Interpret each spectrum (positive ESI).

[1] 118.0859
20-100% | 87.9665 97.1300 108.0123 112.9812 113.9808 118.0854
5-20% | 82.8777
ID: Ion formula probably C5H12NO2+. Observed at 2.3 min.

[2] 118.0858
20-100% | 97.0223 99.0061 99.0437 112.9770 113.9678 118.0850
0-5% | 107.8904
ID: Ion formula probably C5H12NO2+. Observed at 2.3 min.

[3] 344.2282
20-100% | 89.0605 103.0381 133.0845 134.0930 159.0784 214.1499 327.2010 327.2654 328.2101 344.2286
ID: The ion is C14H34NO8+. A better scan would help confirm this. Observed at 2.4 min.

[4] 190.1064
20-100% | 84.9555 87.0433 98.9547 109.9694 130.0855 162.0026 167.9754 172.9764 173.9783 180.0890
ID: Ion formula probably C8H16NO4+. A better scan would help confirm this. Some main peaks are unassigned, so the spectrum may be mixed. Observed at 2.1 min.

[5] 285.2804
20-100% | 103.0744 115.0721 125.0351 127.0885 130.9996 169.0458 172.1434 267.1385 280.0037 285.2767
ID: Ion formula probably C18H37O2+. A better scan would help confirm this. Some main peaks are unassigned, so the spectrum may be mixed. Observed at 2.0 min.

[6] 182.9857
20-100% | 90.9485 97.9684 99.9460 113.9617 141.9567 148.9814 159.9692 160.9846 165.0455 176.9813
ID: Likely inorganic or metal-containing ion. A better scan would help confirm this. Estimated probability 0.77. Observed at 2.2 min.

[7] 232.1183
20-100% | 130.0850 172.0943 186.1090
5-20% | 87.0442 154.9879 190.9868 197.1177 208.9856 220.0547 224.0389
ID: The ion is C10H18NO5+. Some main peaks are unassigned, so the spectrum may be mixed. Observed at 2.3 min.

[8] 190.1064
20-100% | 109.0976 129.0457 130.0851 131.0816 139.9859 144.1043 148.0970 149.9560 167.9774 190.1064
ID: Ion formula probably C8H16NO4+. Some main peaks are unassigned, so the spectrum may be mixed. Observed at 2.2 min.

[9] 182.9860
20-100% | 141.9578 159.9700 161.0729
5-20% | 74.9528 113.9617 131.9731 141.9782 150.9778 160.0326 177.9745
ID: Likely inorganic or metal-containing ion. A better scan would help confirm this. Estimated probability 0.77. Observed at 2.4 min.

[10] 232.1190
20-100% | 83.0841 [C6H11+ (C4H7NO5 lost)] 87.0442 [C4H7O2+ (C6H11NO3 lost)] 149.9365 172.0978 [C8H14NO3+ (C2H4O2 lost)] 209.0275 215.0875
5-20% | 156.1086 173.0967 190.1060 [C8H16NO4+ (C2H2O lost)] 232.1180 [C10H18NO5+ (precursor)]
ID: The ion is C10H18NO5+. A better scan would help confirm this. Estimated probability 0.90. Observed at 2.3 min.

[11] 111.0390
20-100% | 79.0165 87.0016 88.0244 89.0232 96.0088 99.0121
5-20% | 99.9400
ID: No formula scored well. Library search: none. Observed at 2.7 min.

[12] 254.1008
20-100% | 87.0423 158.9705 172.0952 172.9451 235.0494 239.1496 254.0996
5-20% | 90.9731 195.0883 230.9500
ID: Ion formula probably C12H16NO5+. A better scan would help confirm this. Observed at 2.1 min.

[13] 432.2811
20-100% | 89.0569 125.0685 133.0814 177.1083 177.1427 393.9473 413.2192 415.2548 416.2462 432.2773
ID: Ion formula probably C18H42NO10+. Another ion of the same compound would help confirm this. Some main peaks are unassigned, so the spectrum may be mixed. Observed at 2.6 min.

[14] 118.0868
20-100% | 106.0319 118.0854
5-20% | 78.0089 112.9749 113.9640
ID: Ion formula probably C5H12NO2+. A better scan would help confirm this. Observed at 2.7 min.

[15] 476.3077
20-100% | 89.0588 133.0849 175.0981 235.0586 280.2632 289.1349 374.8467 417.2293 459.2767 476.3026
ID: Ion formula probably C20H46NO11+. Observed at 2.7 min.

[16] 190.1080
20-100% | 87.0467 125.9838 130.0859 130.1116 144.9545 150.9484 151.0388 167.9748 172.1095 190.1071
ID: Ion formula probably C8H16NO4+. A better scan would help confirm this. Some main peaks are unassigned, so the spectrum may be mixed. Observed at 2.3 min.

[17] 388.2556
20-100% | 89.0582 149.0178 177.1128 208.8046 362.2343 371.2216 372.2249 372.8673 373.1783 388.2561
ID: Ion formula probably C16H38NO9+. A better scan would help confirm this. Some main peaks are unassigned, so the spectrum may be mixed. Observed at 2.4 min.

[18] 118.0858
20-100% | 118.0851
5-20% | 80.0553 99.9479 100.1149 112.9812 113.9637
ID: The ion is C5H12NO2+. A better scan would help confirm this. Observed at 2.2 min.

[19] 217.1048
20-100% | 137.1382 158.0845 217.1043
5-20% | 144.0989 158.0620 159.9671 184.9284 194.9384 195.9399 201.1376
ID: Ion formula probably C9H14N4NaO+. A better scan would help confirm this. Observed at 2.6 min.

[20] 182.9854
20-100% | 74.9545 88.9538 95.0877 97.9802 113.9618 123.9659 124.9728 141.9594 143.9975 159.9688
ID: Likely inorganic or metal-containing ion. A better scan would help confirm this. Estimated probability 0.78. Observed at 2.2 min.

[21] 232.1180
20-100% | 87.0436 [C4H7O2+ (C6H11NO3 lost)] 171.0939 172.0971 [C8H14NO3+ (C2H4O2 lost)] 172.1303 192.9617
5-20% | 173.0941
ID: Ion formula probably C10H18NO5+. Estimated probability 0.76. Observed at 2.0 min.
Ranked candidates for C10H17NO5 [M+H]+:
- 2-[acetyl(2-acetyloxyethyl)amino]ethyl acetate, CC(=O)OCCN(CCOC(C)=O)C(C)=O 0.39
- none of these 0.61

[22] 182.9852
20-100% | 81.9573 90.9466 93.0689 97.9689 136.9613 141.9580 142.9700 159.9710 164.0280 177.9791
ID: Likely inorganic or metal-containing ion. A better scan would help confirm this. Estimated probability 0.78. Observed at 2.3 min.

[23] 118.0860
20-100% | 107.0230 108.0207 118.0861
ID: Ion formula probably C5H12NO2+. A better scan would help confirm this. Observed at 2.4 min.

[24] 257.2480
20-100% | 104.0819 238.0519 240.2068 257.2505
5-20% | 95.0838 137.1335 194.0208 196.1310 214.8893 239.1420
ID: No formula scored well. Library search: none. Observed at 2.4 min.

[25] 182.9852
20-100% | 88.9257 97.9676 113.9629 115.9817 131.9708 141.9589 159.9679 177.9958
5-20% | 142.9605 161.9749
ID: Likely inorganic or metal-containing ion. Estimated probability 0.80. Observed at 2.4 min.

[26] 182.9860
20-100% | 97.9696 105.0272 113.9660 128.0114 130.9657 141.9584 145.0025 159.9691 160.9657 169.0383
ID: Likely inorganic or metal-containing ion. A better scan would help confirm this. Estimated probability 0.78. Observed at 2.4 min.

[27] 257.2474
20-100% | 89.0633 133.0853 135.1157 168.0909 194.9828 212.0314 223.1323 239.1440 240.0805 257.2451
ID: Ion formula probably C16H33O2+. A better scan would help confirm this. Some main peaks are unassigned, so the spectrum may be mixed. Observed at 2.1 min.

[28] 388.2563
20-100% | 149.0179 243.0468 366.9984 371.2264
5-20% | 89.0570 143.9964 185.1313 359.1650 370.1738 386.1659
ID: Ion formula probably C16H38NO9+. A better scan would help confirm this. Some main peaks are unassigned, so the spectrum may be mixed. Observed at 2.4 min.

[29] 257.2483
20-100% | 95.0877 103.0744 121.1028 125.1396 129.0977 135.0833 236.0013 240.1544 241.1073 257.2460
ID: Ion formula probably C16H33O2+. Some main peaks are unassigned, so the spectrum may be mixed. Observed at 2.6 min.

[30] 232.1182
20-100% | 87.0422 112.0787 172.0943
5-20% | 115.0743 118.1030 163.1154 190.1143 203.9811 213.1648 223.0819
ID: The ion is C10H18NO5+. A better scan would help confirm this. Some main peaks are unassigned, so the spectrum may be mixed. Observed at 2.3 min.

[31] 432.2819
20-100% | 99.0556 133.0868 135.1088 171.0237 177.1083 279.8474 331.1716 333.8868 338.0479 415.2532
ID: The ion is C18H42NO10+. A better scan would help confirm this. Some main peaks are unassigned, so the spectrum may be mixed. Observed at 2.6 min.

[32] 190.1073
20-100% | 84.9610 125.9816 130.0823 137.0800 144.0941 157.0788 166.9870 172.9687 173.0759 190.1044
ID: No formula scored well. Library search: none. Observed at 2.2 min.

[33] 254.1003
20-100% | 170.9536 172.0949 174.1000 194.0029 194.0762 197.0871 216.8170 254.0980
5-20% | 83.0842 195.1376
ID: Ion formula probably C10H17NNaO5+. Another ion of the same compound would help confirm this. Observed at 2.7 min.

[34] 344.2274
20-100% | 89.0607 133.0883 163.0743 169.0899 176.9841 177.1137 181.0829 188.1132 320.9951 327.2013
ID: The ion is C14H34NO8+. A better scan would help confirm this. Observed at 2.4 min.

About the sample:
Organism or sample type: Homo sapiens
Mass spectrometer: maXis
This injection: method: C18 positive ESI, maXis Q-TOF
Project: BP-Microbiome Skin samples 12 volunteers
